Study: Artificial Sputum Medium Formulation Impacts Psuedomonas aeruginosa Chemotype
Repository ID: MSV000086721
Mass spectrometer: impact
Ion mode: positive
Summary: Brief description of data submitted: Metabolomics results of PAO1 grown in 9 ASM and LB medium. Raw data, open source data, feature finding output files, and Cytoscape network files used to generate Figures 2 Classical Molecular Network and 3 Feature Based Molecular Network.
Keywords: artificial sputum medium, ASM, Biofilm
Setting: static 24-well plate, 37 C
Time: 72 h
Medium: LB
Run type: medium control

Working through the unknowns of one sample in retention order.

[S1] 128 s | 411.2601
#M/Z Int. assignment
70.066 15 C4H8N+
116.071 20 C5H10NO2+
171.148 13 C9H19N2O+
213.122 100 C10H17N2O3+
214.125 7
-> [M+H]+ of C20H34N4O5; probably CC(C)C(N)C(=O)NC(C(=O)N1CCCC1C(=O)N1CCCC1C(=O)O)C(C)C or a near isomer. Estimated probability 0.75.
Ranked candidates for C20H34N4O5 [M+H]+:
CC(C)C(N)C(=O)NC(C(=O)N1CCCC1C(=O)N1CCCC1C(=O)O)C(C)C: 0.75
other: 0.25

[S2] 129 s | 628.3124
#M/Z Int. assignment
104.053 18 C4H10NS+
129.102 22 C6H13N2O+
147.113 16 C6H15N2O2+
227.103 16
244.165 98 C11H22N3O3+
245.169 14
314.117 40
315.203 15
344.181 27
628.312 100 C27H46N7O8S+ (precursor)
-> Ion C27H46N7O8S+, likely [M+H]+ of C27H45N7O8S; structure open. A better scan would help confirm this. Estimated probability 0.90.
Ranked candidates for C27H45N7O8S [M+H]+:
CSCCC(NC(=O)C(C)NC(=O)C1CCC(=O)N1)C(=O)NC(C)C(=O)N1CCCC1C(=O)NC(CCCCN)C(=O)O (in silico): 0.18
other: 0.82

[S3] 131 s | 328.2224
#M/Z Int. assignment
70.065 11 C4H8N+
72.082 26 C4H10N+
84.082 6 C5H10N+
86.097 89 C5H12N+
110.071 8 C5H8N3+
116.070 100 C5H10NO2+
129.102 8 C6H13N2O+
185.164 93 C10H21N2O+
186.169 11
229.155 7 C11H21N2O3+ (loss of C5H9NO)
-> [M+H]+ of C16H29N3O4; a weak lead is Leu-Val-Pro, CC(C)CC(N)C(=O)NC(C(=O)N1CCCC1C(=O)O)C(C)C or something close to it. Estimated probability 0.52.
Ranked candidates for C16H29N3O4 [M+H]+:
Ile-Val-Pro, CCC(C)C(N)C(=O)NC(C(=O)N1CCCC1C(=O)O)C(C)C: 0.10
Val-Ile-Pro, CCC(C)C(NC(=O)C(N)C(C)C)C(=O)N1CCCC1C(=O)O: 0.08
Leu-Val-Pro, CC(C)CC(N)C(=O)NC(C(=O)N1CCCC1C(=O)O)C(C)C: 0.06
Val-Leu-Pro, CC(C)CC(NC(=O)C(N)C(C)C)C(=O)N1CCCC1C(=O)O: 0.04
other: 0.72
